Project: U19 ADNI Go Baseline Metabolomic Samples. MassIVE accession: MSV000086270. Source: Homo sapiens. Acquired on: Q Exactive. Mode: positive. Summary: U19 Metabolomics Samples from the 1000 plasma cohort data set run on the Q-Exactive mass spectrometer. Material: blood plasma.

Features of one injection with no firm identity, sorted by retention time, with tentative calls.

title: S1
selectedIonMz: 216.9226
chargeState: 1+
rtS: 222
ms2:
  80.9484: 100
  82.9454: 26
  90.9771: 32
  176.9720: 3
Reads as salt cluster ion (C2O2ClF3Na3+).

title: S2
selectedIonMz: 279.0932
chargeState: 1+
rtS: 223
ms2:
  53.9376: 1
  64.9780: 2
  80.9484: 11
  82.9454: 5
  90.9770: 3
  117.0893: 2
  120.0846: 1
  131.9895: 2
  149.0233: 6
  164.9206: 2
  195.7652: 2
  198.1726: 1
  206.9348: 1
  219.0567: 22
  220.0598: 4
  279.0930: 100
Composition C18H16OP+; not identified further. A better scan would help confirm this.

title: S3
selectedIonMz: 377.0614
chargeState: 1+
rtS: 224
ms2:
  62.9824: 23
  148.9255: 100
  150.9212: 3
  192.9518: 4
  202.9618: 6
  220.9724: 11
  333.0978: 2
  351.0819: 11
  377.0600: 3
Likely inorganic or metal-containing ion.
